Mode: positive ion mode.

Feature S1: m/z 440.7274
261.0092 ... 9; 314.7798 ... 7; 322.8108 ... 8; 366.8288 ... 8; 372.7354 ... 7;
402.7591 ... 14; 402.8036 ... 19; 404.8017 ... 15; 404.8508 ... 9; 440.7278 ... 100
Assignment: Reads as inorganic or metal-containing ion. A better scan would help confirm this. RT 76 s.

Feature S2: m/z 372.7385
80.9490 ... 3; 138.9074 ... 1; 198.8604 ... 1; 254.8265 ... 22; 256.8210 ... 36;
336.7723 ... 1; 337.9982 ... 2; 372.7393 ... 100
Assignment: Reads as inorganic or metal-containing ion. RT 76 s.

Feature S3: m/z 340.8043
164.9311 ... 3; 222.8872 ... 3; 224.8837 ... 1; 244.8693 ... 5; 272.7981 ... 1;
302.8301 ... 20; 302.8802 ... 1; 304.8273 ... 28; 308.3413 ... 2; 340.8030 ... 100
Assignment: Reads as inorganic or metal-containing ion. RT 77 s.

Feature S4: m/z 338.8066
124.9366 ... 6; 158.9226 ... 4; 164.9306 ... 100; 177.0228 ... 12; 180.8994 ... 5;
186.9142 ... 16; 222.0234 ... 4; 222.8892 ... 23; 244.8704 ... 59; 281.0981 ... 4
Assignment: Reads as inorganic or metal-containing ion. RT 78 s.

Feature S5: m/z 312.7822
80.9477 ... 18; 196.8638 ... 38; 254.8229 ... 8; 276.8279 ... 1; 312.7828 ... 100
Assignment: Reads as salt cluster ion (Cl5Na6+). RT 78 s.

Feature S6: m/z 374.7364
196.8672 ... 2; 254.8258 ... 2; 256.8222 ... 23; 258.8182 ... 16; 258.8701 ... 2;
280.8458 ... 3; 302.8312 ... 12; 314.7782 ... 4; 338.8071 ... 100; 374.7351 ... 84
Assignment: Reads as inorganic or metal-containing ion. RT 79 s.

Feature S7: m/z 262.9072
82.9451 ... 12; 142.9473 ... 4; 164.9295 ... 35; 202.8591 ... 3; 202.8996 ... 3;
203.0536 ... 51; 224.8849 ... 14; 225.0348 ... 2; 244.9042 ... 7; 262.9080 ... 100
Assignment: Reads as inorganic or metal-containing ion. RT 79 s.

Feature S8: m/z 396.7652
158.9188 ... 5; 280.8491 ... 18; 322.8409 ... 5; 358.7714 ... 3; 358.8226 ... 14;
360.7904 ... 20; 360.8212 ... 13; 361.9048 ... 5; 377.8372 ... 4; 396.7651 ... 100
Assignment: Reads as inorganic or metal-containing ion. RT 79 s.

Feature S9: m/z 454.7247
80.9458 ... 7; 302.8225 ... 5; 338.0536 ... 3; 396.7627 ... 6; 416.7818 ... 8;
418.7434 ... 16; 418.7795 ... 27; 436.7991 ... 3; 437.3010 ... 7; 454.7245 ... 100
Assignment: Reads as inorganic or metal-containing ion. A better scan would help confirm this. RT 80 s.

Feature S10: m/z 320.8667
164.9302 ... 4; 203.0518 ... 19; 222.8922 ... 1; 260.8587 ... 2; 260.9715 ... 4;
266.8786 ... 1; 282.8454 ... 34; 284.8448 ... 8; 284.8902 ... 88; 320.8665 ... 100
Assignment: Reads as inorganic or metal-containing ion. RT 80 s.

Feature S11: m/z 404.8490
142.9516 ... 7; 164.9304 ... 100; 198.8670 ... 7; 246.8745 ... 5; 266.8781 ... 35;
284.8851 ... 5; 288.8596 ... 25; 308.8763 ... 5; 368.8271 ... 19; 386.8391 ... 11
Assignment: Reads as inorganic or metal-containing ion. RT 81 s.

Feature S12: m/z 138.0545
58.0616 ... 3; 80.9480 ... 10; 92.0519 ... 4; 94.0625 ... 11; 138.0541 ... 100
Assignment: Tentative composition C7H8NO2+. A better scan would help confirm this. RT 83 s.

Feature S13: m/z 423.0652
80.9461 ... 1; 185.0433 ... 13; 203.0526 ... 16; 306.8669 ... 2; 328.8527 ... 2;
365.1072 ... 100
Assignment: Tentative formulas, best first: C14H21ClNaO11+ (score 0.10, explains 82%). RT 85 s.

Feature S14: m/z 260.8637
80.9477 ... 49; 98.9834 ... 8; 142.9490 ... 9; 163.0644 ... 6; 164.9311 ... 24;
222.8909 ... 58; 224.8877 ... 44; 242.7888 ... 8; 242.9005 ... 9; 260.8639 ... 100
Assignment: Reads as inorganic or metal-containing ion. RT 92 s.

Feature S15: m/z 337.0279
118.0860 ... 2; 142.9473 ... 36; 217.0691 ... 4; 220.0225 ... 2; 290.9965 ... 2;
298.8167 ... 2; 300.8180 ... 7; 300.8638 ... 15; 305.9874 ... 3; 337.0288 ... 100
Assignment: Reads as inorganic or metal-containing ion. RT 102 s.

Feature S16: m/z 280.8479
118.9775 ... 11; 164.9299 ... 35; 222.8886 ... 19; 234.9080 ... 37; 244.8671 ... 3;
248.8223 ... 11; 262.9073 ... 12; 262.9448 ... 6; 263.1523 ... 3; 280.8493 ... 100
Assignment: Reads as inorganic or metal-containing ion. RT 102 s.

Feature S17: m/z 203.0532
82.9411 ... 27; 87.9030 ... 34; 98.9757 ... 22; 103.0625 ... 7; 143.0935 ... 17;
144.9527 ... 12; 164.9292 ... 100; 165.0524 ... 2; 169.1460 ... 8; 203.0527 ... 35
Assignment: Reads as inorganic or metal-containing ion. A better scan would help confirm this. RT 106 s.

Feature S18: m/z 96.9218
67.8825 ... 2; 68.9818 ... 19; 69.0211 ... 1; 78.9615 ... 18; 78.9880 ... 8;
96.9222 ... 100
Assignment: Reads as inorganic or metal-containing ion. RT 107 s.

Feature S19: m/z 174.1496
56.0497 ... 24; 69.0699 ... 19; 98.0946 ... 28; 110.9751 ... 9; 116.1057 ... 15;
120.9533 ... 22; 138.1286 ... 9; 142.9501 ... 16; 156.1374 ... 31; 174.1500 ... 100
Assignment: The ion is C9H20NO2+. RT 109 s.

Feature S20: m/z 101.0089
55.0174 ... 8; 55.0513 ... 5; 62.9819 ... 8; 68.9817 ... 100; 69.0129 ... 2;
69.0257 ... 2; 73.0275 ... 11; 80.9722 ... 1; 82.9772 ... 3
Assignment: Reads as inorganic or metal-containing ion. RT 110 s.

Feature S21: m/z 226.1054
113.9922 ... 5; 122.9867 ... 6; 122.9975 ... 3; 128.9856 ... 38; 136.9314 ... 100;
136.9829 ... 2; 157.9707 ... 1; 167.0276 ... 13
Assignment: The ion is C9H17NNaO4+. Another ion of the same compound would help confirm this. Some main peaks are unassigned, so the spectrum may be mixed. RT 111 s.

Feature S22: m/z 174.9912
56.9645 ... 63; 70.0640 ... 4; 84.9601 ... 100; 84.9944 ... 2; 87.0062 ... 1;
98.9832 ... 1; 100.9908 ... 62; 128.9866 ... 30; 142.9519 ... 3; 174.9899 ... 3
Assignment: Reads as calcium adduct ion (CaC4H7O5+). RT 113 s.

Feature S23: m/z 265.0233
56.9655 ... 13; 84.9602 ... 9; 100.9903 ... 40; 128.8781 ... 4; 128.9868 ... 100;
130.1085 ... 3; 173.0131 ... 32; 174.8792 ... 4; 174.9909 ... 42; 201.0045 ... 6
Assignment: Reads as calcium adduct ion (CaC7H13O8+). RT 113 s.

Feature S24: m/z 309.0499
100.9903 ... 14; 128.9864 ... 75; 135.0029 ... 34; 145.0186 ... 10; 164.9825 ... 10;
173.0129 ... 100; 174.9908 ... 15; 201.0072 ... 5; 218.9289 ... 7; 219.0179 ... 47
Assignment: Neutral losses: C6H12O6 to 128.9864. Tentative formulas, best first: C9H14N2O8P+ (score 0.22, explains 69%). RT 114 s.

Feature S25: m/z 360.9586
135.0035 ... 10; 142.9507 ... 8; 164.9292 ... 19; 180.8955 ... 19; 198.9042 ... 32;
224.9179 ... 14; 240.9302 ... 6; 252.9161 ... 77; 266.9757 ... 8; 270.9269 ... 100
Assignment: Reads as inorganic or metal-containing ion. RT 116 s.

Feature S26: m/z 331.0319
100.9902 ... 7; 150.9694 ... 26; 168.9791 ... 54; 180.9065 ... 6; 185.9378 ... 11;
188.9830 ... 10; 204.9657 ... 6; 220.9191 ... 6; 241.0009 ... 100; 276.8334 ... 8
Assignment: Neutral losses: C6H10O5 to 168.9791, C6H12O6 to 150.9694. Tentative formulas, best first: C9H13N2NaO8P+ (score 0.34, explains 63%). RT 116 s.

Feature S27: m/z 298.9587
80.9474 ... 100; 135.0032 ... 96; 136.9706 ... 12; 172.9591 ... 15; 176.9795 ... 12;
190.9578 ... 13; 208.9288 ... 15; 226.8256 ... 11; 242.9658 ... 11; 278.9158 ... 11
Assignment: Reads as inorganic or metal-containing ion. RT 119 s.

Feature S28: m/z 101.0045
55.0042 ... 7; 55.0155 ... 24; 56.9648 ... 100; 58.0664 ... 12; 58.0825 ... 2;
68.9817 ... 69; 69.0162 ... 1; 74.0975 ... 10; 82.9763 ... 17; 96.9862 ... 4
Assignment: Reads as inorganic or metal-containing ion. RT 120 s.

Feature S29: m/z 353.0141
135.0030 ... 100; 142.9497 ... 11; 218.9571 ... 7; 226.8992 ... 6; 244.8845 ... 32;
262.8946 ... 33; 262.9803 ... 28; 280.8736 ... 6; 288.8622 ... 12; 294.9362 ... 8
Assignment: Reads as inorganic or metal-containing ion. RT 120 s.

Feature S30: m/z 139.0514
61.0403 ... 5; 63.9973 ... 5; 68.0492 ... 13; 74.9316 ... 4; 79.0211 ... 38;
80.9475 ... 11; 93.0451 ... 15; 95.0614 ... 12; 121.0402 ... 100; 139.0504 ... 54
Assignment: Likely Urocanic acid, O=C(O)C=Cc1cnc[nH]1 (C6H6N2O2, [M+H]+). RT 125 s.
Structure candidates for C6H6N2O2 [M+H]+, most likely first: 0.82 Urocanic acid, O=C(O)C=Cc1cnc[nH]1; 0.18 something else
Assigned peaks: 68.0492 = C4H6N+ loss of C2HNO2; 93.0451 = C5H5N2+ loss of CH2O2; 95.0614 = C5H7N2+ loss of CO2; 121.0402 = C6H5N2O+ loss of H2O; 139.0504 = C6H7N2O2+ (precursor)

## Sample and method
Organism or sample type: Mus musculus
Acquired on: 6545 Q-TOF LC/MS
Material: bronchoalveolar lavage fluid
Treatment: LPS ARDS plus IL10 engineered EVs
Latitude and longitude as deposited: 40.00 N, 83.02 W
Health: ARDS model
Extract: chloroform-methanol-water (1:3:1)
Title: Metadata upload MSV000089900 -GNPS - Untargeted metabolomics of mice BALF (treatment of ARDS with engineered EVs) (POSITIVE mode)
